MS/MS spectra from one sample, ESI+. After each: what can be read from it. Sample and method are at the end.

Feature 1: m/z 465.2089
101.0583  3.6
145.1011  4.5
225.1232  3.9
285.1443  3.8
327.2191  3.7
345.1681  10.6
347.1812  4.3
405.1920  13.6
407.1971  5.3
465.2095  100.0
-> Ion formula probably C22H34NaO9+. This scan alone may not settle the call. Confidence 0.81. Retention time: 4.8 min.
Assigned peaks: 145.1011 C11H13+; 225.1232 C14H18NaO+; 285.1443 C16H22NaO3+; 347.1812 C18H28NaO5+; 405.1920 C22H29O7+ (loss of H5NaO2); 465.2095 C22H34NaO9+ (precursor)

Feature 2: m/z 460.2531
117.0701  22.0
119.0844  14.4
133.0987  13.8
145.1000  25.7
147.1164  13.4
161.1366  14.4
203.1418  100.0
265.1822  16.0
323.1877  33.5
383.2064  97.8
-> Ion formula probably C22H38NO9+. This scan alone may not settle the call. Confidence 0.71. Retention time: 4.8 min.
Assigned peaks: 117.0701 C9H9+; 119.0844 C9H11+; 145.1000 C11H13+; 147.1164 C11H15+; 203.1418 C14H19O+; 265.1822 C19H23N+•; 323.1877 C21H25NO2+•; 383.2064 C20H31O7+ (loss of C2H7NO2)

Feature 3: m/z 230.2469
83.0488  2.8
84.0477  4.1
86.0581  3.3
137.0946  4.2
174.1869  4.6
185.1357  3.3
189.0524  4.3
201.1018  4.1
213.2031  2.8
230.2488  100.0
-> Composition C14H32NO+; not identified further. This scan alone may not settle the call. Retention time: 4.8 min.

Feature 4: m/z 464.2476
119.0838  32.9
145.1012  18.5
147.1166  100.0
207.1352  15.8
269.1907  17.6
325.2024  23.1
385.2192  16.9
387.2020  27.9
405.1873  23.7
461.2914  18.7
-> C21H38NO10+; most likely C21H34O10 as [M+NH4]+. No structure assigned. This scan alone may not settle the call. Confidence 0.84. Retention time: 4.8 min.
Assigned peaks: 145.1012 C11H13+; 147.1166 C11H15+; 269.1907 C19H25O+; 385.2192 C20H33O7+ (loss of CH5NO3); 387.2020 C19H31O8+ (loss of C2H7NO2)

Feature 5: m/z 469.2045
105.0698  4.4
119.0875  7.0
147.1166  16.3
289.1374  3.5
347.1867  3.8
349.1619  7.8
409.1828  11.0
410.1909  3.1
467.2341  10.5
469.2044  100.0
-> Ion formula probably C21H34NaO10+. Confidence 0.63. Retention time: 4.9 min.
Assigned peaks: 105.0698 C8H9+; 147.1166 C11H15+; 347.1867 C20H27O5+; 409.1828 C19H30NaO8+ (loss of C2H4O2); 469.2044 C21H34NaO10+ (precursor)

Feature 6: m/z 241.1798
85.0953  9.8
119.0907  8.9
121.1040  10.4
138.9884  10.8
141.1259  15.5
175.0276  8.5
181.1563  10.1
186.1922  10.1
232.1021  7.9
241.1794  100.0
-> Ion formula probably C14H25O3+. Retention time: 4.9 min.

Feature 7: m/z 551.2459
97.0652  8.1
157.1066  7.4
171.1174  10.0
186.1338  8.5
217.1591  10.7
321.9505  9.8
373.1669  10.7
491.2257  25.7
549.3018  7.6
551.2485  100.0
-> Ion formula probably C26H40NaO11+. Retention time: 4.9 min.

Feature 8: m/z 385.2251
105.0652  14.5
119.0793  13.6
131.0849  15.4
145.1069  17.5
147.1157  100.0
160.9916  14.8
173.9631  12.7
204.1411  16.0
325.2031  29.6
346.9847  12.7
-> Mass differences fit C2H4O2 to 325.2031. Fragments with one fitting formula: 147.1157 C11H15+, 131.0849 C10H11+, 105.0652 C3H9N2O2+. Retention time: 4.9 min.

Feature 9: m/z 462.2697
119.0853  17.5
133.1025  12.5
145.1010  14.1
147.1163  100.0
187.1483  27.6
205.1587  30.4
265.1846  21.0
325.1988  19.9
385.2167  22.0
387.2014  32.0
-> C22H40NO9+; most likely C22H36O9 as [M+NH4]+. No structure assigned. Confidence 0.86. Retention time: 4.9 min.
Assigned peaks: 119.0853 C9H11+; 145.1010 C11H13+; 147.1163 C11H15+; 187.1483 C14H19+; 205.1587 C14H21O+; 325.1988 C18H29O5+; 387.2014 C19H31O8+ (loss of C3H9NO)

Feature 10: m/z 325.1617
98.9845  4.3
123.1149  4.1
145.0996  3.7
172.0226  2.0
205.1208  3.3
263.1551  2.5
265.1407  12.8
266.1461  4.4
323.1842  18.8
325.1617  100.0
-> Ion formula probably C15H26NaO6+. Retention time: 4.9 min.

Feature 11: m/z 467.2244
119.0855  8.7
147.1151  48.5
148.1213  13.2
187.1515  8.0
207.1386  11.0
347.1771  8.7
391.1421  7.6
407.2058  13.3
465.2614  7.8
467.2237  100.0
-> Ion formula probably C22H36NaO9+. This scan alone may not settle the call. Confidence 0.73. Retention time: 4.9 min.
Assigned peaks: 119.0855 C9H11+; 207.1386 C13H19O2+; 407.2058 C22H31O7+ (loss of H5NaO2); 467.2237 C22H36NaO9+ (precursor)

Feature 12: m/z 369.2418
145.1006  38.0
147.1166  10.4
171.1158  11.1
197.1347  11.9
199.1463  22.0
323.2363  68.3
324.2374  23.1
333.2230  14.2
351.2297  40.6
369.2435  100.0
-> Composition C24H33O3+; not identified further. This scan alone may not settle the call. Confidence 0.97. Retention time: 5.0 min.
Assigned peaks: 145.1006 C11H13+; 147.1166 C11H15+; 171.1158 C13H15+; 323.2363 C23H31O+ (loss of CH2O2); 351.2297 C24H31O2+ (loss of H2O); 369.2435 C24H33O3+ (precursor)

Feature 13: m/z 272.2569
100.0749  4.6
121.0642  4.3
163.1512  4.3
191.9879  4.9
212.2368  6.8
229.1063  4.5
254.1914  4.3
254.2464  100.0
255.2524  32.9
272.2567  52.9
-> Composition C16H34NO2+; not identified further. This scan alone may not settle the call. Confidence 0.96. Retention time: 5.0 min.
Assigned peaks: 100.0749 C5H10NO+; 212.2368 C14H30N+ (loss of C2H4O2); 254.2464 C16H32NO+ (loss of H2O); 272.2567 C16H34NO2+ (precursor)
Chance of each structure for C16H33NO2 [M+H]+: 3-dehydrohexadecasphinganine, CCCCCCCCCCCCCC(=O)C(N)CO: 0.18; other: 0.82

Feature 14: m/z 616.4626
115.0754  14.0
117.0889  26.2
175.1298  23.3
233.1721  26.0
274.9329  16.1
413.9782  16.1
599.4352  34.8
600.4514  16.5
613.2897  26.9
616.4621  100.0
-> Composition C30H66NO11+; not identified further. This scan alone may not settle the call. Retention time: 5.0 min.

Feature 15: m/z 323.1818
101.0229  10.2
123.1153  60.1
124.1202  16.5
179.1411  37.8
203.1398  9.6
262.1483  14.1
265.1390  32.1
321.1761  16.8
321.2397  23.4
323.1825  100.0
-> Ion formula probably C16H28NaO5+. This scan alone may not settle the call. Retention time: 5.0 min.

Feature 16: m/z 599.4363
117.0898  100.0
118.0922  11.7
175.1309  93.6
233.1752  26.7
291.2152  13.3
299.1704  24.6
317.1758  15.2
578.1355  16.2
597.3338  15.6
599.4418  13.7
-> Tentatively PPG (10), CC(O)COC(C)COC(C)COC(C)COC(C)COC(C)COC(C)COC(C)COC(C)COC(C)CO (C30H62O11, [M+H]+). Likely class: Organooxygen compounds. Confidence 0.52. Retention time: 5.0 min.
Assigned peaks: 117.0898 C6H13O2+; 233.1752 C12H25O4+; 291.2152 C15H31O5+; 299.1704 C12H27O8+; 317.1758 C19H25O4+; 599.4418 C30H63O11+ (precursor)
Chance of each structure for C30H62O11 [M+H]+: PPG (10), CC(O)COC(C)COC(C)COC(C)COC(C)COC(C)COC(C)COC(C)COC(C)COC(C)CO: 0.52; CC(O)COC(C)COC(C)COC(C)COC(C)COCC(C)OCC(C)OCC(C)OCC(C)OCC(C)O: 0.20; other: 0.28

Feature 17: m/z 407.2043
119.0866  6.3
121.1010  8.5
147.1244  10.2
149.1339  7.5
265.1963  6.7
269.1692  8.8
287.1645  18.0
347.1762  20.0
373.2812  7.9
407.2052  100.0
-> Ion formula probably C20H32NaO7+. Retention time: 5.0 min.

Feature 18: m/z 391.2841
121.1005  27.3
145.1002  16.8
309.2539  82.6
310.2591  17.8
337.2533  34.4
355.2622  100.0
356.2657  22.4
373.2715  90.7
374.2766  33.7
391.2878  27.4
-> Tentatively 12-Ketolithocholic acid, CC(CCC(=O)O)C1CCC2C3CCC4CC(O)CCC4(C)C3CC(=O)C12C (C24H38O4, [M+H]+). Likely class: Steroids and steroid derivatives. Confidence 0.57. Retention time: 5.0 min.
Assigned peaks: 121.1005 C9H13+; 145.1002 C11H13+; 337.2533 C24H33O+ (loss of 3 H2O); 355.2622 C24H35O2+ (loss of 2 H2O); 373.2715 C24H37O3+ (loss of H2O); 391.2878 C24H39O4+ (precursor)
Chance of each structure for C24H38O4 [M+H]+: 12-Ketolithocholic acid, CC(CCC(=O)O)C1CCC2C3CCC4CC(O)CCC4(C)C3CC(=O)C12C: 0.57; CC(CCC(=O)O)C1CCC2C3CCC4CCCCC4(C)C3C(=O)C(O)C12C: 0.07; 3beta-Hydroxy-11-oxo-5beta-cholan-24-oic Acid, CC(CCC(=O)O)C1CCC2C3CCC4CC(O)CCC4(C)C3C(=O)CC12C: 0.04; 3a,7k-chenodeoxy-cholic-acid, CC(CCC(=O)O)C1CCC2C3C(=O)CC4CC(O)CCC4(C)C3CCC12C: 0.04; 7beta-Hydroxy-12-oxo-5beta-cholan-24-oic Acid, CC(CCC(=O)O)C1CCC2C3C(O)CC4CCCCC4(C)C3CC(=O)C12C: 0.04; other: 0.24

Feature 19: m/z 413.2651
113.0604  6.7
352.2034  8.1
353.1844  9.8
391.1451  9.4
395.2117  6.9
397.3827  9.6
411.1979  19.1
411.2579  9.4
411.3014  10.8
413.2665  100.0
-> Ion formula probably C24H38NaO4+. This scan alone may not settle the call. Retention time: 5.1 min.

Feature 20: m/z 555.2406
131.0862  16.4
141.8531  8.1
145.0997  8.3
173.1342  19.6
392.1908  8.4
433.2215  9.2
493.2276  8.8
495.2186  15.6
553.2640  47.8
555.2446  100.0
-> Mass differences fit C2H4O2 to 495.2186. Fragments with one fitting formula: 131.0862 C10H11+. Retention time: 5.1 min.

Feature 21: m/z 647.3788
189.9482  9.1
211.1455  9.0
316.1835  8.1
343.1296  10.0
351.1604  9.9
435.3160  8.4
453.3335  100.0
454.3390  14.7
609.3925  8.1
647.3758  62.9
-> Ion formula probably C36H55O10+. Confidence 0.69. Retention time: 5.1 min.
Assigned peaks: 351.1604 C22H23O4+; 453.3335 C30H45O3+; 647.3758 C36H55O10+ (precursor)
Chance of each structure for C36H54O10 [M+H]+: CC1(C(=O)O)CCC2(C)CCC3(C)C(=CC(=O)C4C5(C)CCC(OC6OC(C(=O)O)C(O)C(O)C6O)C(C)(C)C5CCC43C)C2C1: 0.18; CC1(C)CCC2(C(=O)O)CCC3(C)C(=CCC4C5(C)CCC(OC6OC(C(=O)O)C(O)C(O)C6O)C(C)(C=O)C5CCC43C)C2C1: 0.08; CC1(C)CCC2(C(=O)O)CCC3(C)C(=CCC4C5(C)CCC(OC6OC7C(O)C(=O)OC7C6O)C(C)(CO)C5CCC43C)C2C1O: 0.04; other: 0.70

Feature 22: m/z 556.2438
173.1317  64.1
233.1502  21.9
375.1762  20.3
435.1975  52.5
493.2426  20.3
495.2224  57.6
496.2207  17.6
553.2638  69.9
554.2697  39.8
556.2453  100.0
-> Mass differences fit C2H4O2 to 496.2207. Fragments with one fitting formula: 173.1317 C13H17+. Retention time: 5.1 min.

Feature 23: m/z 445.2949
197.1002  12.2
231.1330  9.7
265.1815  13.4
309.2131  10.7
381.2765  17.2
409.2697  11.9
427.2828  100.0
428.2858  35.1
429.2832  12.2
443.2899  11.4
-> Ion formula probably C27H41O5+. Confidence 0.78. Retention time: 5.1 min.
Assigned peaks: 381.2765 C26H37O2+ (loss of CH2O2 + H2O); 427.2828 C27H39O4+ (loss of H2O)

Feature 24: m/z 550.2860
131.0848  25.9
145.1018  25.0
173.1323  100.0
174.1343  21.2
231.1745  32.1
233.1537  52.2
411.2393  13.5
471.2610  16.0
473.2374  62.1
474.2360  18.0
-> Ion formula probably C25H44NO12+. This scan alone may not settle the call. Confidence 0.90. Retention time: 5.1 min.
Assigned peaks: 131.0848 C10H11+; 145.1018 C11H13+; 173.1323 C13H17+; 231.1745 C16H23O+; 233.1537 C15H21O2+; 411.2393 C22H35O7+; 473.2374 C23H37O10+ (loss of C2H7NO2)

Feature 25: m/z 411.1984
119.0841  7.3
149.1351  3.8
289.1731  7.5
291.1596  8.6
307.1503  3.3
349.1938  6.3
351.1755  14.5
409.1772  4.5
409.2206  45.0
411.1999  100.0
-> Composition C19H32NaO8+; not identified further. This scan alone may not settle the call. Retention time: 5.2 min.

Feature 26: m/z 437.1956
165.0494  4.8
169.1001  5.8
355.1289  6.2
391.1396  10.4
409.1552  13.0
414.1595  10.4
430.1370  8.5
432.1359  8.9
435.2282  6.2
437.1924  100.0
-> Ion formula probably C24H30NaO6+. This scan alone may not settle the call. Retention time: 5.2 min.

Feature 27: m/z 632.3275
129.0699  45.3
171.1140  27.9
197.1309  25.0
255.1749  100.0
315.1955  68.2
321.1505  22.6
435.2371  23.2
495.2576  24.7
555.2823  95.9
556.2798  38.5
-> Ion formula probably C30H50NO13+. Confidence 0.59. Retention time: 5.2 min.
Assigned peaks: 129.0699 C10H9+; 197.1309 C15H17+; 255.1749 C18H23O+; 315.1955 C20H27O3+; 321.1505 C24H19N+•; 435.2371 C24H35O7+; 495.2576 C26H39O9+; 555.2823 C28H43O11+ (loss of C2H7NO2)

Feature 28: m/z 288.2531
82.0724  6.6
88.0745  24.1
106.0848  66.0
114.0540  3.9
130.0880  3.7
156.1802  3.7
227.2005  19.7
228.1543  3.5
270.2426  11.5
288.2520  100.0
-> Composition C16H34NO3+; not identified further. This scan alone may not settle the call. Retention time: 5.2 min.

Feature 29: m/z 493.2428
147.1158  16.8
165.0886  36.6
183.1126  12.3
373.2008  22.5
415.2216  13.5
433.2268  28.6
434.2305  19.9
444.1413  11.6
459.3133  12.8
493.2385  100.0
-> Ion formula probably C24H38NaO9+. This scan alone may not settle the call. Retention time: 5.2 min.

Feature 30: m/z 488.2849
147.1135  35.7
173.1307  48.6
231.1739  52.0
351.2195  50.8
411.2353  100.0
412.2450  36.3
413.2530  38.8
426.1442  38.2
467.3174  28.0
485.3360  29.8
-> Ion formula probably C24H42NO9+. This scan alone may not settle the call. Retention time: 5.2 min.

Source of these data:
Organism: Homo sapiens
Instrument: maXis
Study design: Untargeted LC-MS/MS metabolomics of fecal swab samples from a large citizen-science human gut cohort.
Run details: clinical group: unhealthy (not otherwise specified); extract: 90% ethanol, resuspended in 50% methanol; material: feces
Project: AmericanGut3K dataset
Keywords: Fecal
